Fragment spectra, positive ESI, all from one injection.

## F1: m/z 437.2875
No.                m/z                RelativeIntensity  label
1                  89.062             5
2                  98.983             11
3                  116.996            3
4                  118.099            6
5                  125.132            4                  C9H17+
6                  133.084            9
7                  134.047            4
8                  135.117            10                 C10H15+
9                  137.133            6                  C10H17+
10                 149.130            4
11                 151.012            4
12                 151.926            4
13                 155.177            3
14                 157.099            4
15                 165.172            4
16                 205.130            6
17                 237.191            4
18                 238.097            4
19                 239.148            5                  C10H23O6+
20                 241.255            4
21                 269.248            11                 C17H33O2+
22                 317.245            6
23                 375.283            5                  C22H40NaO3+ (CH2O3 lost)
24                 377.266            24                 C21H38NaO4+ (C2H4O2 lost)
25                 378.287            6
26                 379.286            3                  C23H39O4+ (H3NaO2 lost)
27                 435.306            14
28                 437.286            100                C23H42NaO6+ precursor
Annotation: Best ion formula, uncertain: C23H42NaO6+. A better scan would help confirm this. RT = 437 s

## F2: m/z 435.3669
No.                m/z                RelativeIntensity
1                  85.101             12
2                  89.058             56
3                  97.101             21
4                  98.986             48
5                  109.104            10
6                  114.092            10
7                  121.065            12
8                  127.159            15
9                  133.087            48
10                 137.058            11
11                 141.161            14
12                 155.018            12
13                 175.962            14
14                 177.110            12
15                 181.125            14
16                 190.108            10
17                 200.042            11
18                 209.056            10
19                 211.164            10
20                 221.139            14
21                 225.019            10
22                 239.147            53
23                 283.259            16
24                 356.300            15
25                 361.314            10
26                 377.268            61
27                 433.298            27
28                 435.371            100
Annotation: The ion is C24H51O6+. A better scan would help confirm this. RT = 438 s

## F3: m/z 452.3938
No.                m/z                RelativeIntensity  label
1                  89.053             7
2                  96.088             8
3                  98.984             36
4                  107.072            7
5                  112.119            8
6                  116.067            6
7                  127.146            9                  C9H19+
8                  133.086            22
9                  167.109            7
10                 179.121            6
11                 181.104            8
12                 183.176            6
13                 191.105            6
14                 194.115            6
15                 239.142            18
16                 273.733            7
17                 285.281            8
18                 313.168            7
19                 333.243            7
20                 336.301            6
21                 343.285            6
22                 352.358            6                  C23H46NO+
23                 391.352            10
24                 435.369            100                C24H51O6+ (NH3 lost)
25                 436.369            13
26                 437.377            6
27                 450.295            9
28                 450.409            7
Annotation: C24H54NO6+; most likely C24H50O6 as [M+NH4]+. No structure assigned. Class: Organooxygen compounds. A better scan would help confirm this. RT = 438 s.
Possible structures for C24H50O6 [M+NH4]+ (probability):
CCCCCCCCCCCCCCOCCOCCOCCOCCOCCO: 0.47
other: 0.53

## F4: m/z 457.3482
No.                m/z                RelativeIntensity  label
1                  81.068             2                  C6H9+
2                  87.046             2
3                  89.060             3
4                  97.105             2
5                  111.118            4
6                  115.075            2                  C6H11O2+
7                  127.112            2                  C8H15O+
8                  130.063            2
9                  133.085            9
10                 165.090            3                  C10H13O2+
11                 177.114            10
12                 181.098            2
13                 200.065            2
14                 221.137            3
15                 227.195            2
16                 239.235            2                  C16H31O+
17                 283.262            26                 C18H35O2+
18                 284.259            5
19                 313.273            3                  C19H37O3+
20                 333.271            2
21                 351.311            2
22                 367.258            2
23                 387.762            2
24                 415.820            2
25                 441.373            2
26                 454.423            2
27                 455.331            2
28                 457.347            100                C26H49O6+ precursor
Annotation: Best ion formula, uncertain: C26H49O6+. A better scan would help confirm this. RT = 439 s

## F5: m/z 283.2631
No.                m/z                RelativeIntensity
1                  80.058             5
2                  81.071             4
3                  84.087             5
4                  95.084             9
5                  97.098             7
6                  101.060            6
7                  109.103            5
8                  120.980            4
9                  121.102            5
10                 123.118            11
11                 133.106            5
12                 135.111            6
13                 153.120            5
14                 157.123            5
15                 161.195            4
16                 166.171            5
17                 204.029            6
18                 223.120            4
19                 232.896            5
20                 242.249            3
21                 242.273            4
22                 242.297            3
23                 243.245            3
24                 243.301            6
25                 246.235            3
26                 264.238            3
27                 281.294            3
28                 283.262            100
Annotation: Best ion formula, uncertain: C18H35O2+. RT = 441 s

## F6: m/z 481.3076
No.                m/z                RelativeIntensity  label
1                  87.044             4                  C4H7O2+
2                  89.060             11
3                  133.086            13
4                  155.099            4
5                  177.111            8
6                  283.263            67                 C18H35O2+
7                  284.266            15
8                  479.327            2
9                  481.308            100                C29H46KO3+ precursor
Annotation: Best ion formula, uncertain: C29H46KO3+. This ion alone may not settle the call. RT = 441 s

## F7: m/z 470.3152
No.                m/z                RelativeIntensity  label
1                  95.085             4
2                  133.085            3
3                  144.076            6
4                  177.110            6
5                  239.234            3
6                  283.227            3
7                  283.263            100                C18H35O2+
8                  284.266            26
9                  470.315            14                 C25H44NO7+ precursor
Annotation: Best ion formula, uncertain: C25H44NO7+. A better scan would help confirm this. RT = 442 s

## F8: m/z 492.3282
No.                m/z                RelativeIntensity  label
1                  89.059             8
2                  93.070             5                  C7H9+
3                  97.101             4
4                  99.114             4
5                  107.091            4
6                  109.099            5                  C8H13+
7                  112.046            4
8                  133.086            7
9                  139.144            6
10                 144.061            5
11                 157.083            4
12                 166.086            7                  C9H12NO2+
13                 171.134            7
14                 177.107            7
15                 221.136            4
16                 247.246            4
17                 249.160            5
18                 255.232            14                 C16H31O2+
19                 283.263            100                C18H35O2+
20                 284.262            39
21                 285.265            7
22                 309.194            4
23                 377.213            7
24                 392.279            4
25                 394.270            4
26                 441.283            4
27                 475.399            4
28                 490.434            8
Annotation: Best ion formula, uncertain: C28H46NO6+. A better scan would help confirm this. RT = 442 s

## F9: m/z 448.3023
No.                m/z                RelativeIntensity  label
1                  85.102             3
2                  89.060             15
3                  98.985             9
4                  99.080             4                  C6H11O+
5                  101.097            3
6                  109.103            6
7                  117.004            4
8                  133.085            10
9                  146.104            4
10                 165.164            3
11                 171.136            14                 C10H19O2+
12                 175.103            5
13                 182.086            7
14                 183.175            8                  C12H23O+
15                 208.117            3
16                 239.238            16                 C16H31O+
17                 255.236            20
18                 264.180            3
19                 283.262            100                C18H35O2+
20                 284.267            23
21                 285.261            7
22                 286.281            3
23                 305.288            3
24                 309.209            3
25                 378.211            4
26                 386.755            3
27                 389.268            5                  C24H37O4+ (C2H5NO lost)
28                 446.367            3
Annotation: The ion is C26H42NO5+. A better scan would help confirm this. RT = 442 s

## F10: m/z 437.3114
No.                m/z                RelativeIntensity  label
1                  87.044             7                  C4H7O2+
2                  89.059             19
3                  98.985             5
4                  109.103            6
5                  133.085            20
6                  177.113            18
7                  207.065            3
8                  221.115            3
9                  239.239            4
10                 283.263            100                C18H35O2+
11                 284.266            15
12                 285.269            4
13                 377.260            4
14                 434.775            3
Annotation: Best ion formula, uncertain: C28H41N2O2+. A better scan would help confirm this. RT = 443 s

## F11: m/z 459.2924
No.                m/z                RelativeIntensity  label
1                  81.070             9                  C6H9+
2                  89.060             18                 C4H9O2+
3                  109.100            8                  C8H13+
4                  122.073            8
5                  131.070            7                  C6H11O3+
6                  133.084            17                 C6H13O3+
7                  134.089            11
8                  171.008            6
9                  171.139            27                 C10H19O2+
10                 172.137            7
11                 178.097            8
12                 199.165            18
13                 221.131            6                  C17H17+
14                 221.175            9                  C11H25O4+
15                 223.174            7
16                 231.954            8
17                 261.253            6
18                 283.211            10
19                 283.263            100                C18H35O2+
20                 284.260            23
21                 291.193            9
22                 307.260            8                  C20H35O2+
23                 311.288            7
24                 323.712            8
25                 371.220            7                  C23H31O4+ (CH12O4 lost)
26                 385.272            9
27                 457.358            10
28                 459.291            81                 C24H43O8+ precursor
Annotation: Best ion formula, uncertain: C24H43O8+. A better scan would help confirm this. RT = 444 s

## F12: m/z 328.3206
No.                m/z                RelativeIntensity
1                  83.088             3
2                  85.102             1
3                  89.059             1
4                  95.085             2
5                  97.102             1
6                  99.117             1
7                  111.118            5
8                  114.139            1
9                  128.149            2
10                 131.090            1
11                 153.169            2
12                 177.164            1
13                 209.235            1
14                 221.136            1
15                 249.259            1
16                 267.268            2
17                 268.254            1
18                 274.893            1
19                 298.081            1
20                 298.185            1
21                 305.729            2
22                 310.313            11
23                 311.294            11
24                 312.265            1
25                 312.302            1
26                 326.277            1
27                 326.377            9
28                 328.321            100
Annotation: The ion is C20H42NO2+. RT = 444 s

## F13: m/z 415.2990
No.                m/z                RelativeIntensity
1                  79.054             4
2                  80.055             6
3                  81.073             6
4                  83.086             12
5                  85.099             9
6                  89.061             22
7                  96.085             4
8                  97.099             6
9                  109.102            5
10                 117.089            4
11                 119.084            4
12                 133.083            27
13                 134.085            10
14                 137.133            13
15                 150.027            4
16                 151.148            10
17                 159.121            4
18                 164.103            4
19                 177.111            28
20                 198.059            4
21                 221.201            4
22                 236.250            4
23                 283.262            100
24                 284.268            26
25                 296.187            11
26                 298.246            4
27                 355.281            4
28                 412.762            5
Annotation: Best ion formula, uncertain: C26H40NO3+. The selected precursor is its M+1 isotope peak. RT = 444 s

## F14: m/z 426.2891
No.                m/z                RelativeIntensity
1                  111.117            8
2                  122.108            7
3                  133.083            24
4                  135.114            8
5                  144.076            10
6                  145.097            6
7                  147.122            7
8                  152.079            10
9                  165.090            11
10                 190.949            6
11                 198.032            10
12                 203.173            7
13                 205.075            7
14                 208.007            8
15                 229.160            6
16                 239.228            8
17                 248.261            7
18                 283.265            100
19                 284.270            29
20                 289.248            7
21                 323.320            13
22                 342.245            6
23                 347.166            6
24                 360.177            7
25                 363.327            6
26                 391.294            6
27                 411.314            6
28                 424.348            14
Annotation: [M+Na]+ of C22H42O6; a weak lead is Span 40, CCCCCCCCCCCCCCCC(=O)OCC(O)C1OCC(O)C1O or something close to it. The selected precursor is its M+1 isotope peak. RT = 444 s

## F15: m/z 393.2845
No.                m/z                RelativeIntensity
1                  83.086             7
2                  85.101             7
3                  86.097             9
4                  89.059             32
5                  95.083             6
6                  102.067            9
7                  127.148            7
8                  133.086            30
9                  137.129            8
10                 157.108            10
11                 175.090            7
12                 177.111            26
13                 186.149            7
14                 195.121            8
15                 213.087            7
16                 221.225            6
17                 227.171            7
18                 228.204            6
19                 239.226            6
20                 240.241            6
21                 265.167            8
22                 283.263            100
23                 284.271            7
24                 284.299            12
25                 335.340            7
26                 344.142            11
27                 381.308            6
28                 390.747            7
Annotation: Best ion formula, uncertain: C23H38NO4+. The selected precursor is its M+1 isotope peak. RT = 445 s

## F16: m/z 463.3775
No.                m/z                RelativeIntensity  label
1                  83.084             5                  C6H11+
2                  97.100             7                  C7H13+
3                  165.090            53                 C10H13O2+
4                  166.092            8
5                  177.092            5                  C11H13O2+
6                  191.107            5                  C12H15O2+
7                  203.103            4
8                  205.122            13                 C13H17O2+
9                  217.124            3
10                 231.134            5
11                 283.259            5
12                 345.275            5                  C23H37O2+
13                 371.295            3
14                 427.357            100                C29H47O2+ (2 H2O lost)
15                 428.359            29
16                 429.357            4
Annotation: [M+H]+ of C29H50O4; a weak lead is Cc1c(C)c2c(c(C)c1O)CCC(C)(CCCC(C)CCCC(C)(O)CCCC(C)(C)O)O2 or something close to it. Class: Prenol lipids. RT = 446 s.
Possible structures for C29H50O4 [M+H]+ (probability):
Cc1c(C)c2c(c(C)c1O)CCC(C)(CCCC(C)CCCC(C)(O)CCCC(C)(C)O)O2: 0.37
CC1=C(C)C(=O)C(CCC(C)(O)CCCC(C)CCCC(C)CCCC(C)(C)O)=C(C)C1=O: 0.10
Cc1c(C)c2c(c(C)c1O)CCC(C)(CCCC(C)CC(O)CC(C)CCCC(C)(C)O)O2: 0.09
Cc1c(C)c2c(c(C)c1O)CC(O)C(C)(CCCC(C)CCCC(C)CCCC(C)CO)O2 (in silico): 0.04
other: 0.40

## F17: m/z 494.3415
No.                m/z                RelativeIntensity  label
1                  81.071             5                  C6H9+
2                  87.044             5                  C4H7O2+
3                  89.058             11
4                  93.069             6                  C7H9+
5                  121.098            7
6                  124.085            8
7                  127.116            5
8                  131.069            10                 C6H11O3+
9                  133.084            24
10                 137.133            11                 C10H17+
11                 145.097            5
12                 161.118            7                  C8H17O3+
13                 163.153            7
14                 176.053            6                  C4H11NNaO5+
15                 177.114            6
16                 195.138            9                  C12H19O2+
17                 199.125            6
18                 219.112            5
19                 235.126            7
20                 247.246            6
21                 253.116            9
22                 255.228            30
23                 265.162            7                  C12H25O6+
24                 283.263            100                C18H35O2+
25                 284.265            12
26                 309.277            67
27                 310.281            11
28                 491.402            7
Annotation: Best ion formula, uncertain: C26H49NNaO6+. A better scan would help confirm this. RT = 448 s

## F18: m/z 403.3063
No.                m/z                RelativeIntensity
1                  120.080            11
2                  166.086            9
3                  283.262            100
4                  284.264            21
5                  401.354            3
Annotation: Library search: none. Formula candidates: C23H39N4O2+ (59% of fragment height). RT = 450 s

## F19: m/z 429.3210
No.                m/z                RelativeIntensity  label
1                  85.027             4
2                  87.043             8                  C4H7O2+
3                  109.104            4
4                  133.101            3
5                  137.134            5
6                  165.091            21                 C10H13O2+
7                  167.070            11                 C9H11O3+
8                  176.100            3
9                  177.109            7
10                 193.073            5
11                 205.126            3
12                 208.108            4
13                 219.107            4
14                 235.228            4
15                 236.243            4
16                 249.251            3
17                 255.220            3
18                 283.218            4
19                 283.263            100                C18H35O2+
20                 284.265            15
21                 289.259            5
22                 291.246            5
23                 309.276            8                  C20H37O2+
24                 333.242            4
25                 392.290            3
26                 427.299            5
27                 427.360            15
28                 429.321            67                 C24H45O6+ precursor
Annotation: Best ion formula, uncertain: C24H45O6+. A better scan would help confirm this. RT = 452 s

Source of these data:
Organism: Homo sapiens
Acquired on: maXis impact HD
Material: stool (fecal swab)
Method: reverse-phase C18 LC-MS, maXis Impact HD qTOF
Extract: 90% ethanol-water
Dataset: American Gut Phase 1 - Metabolomics
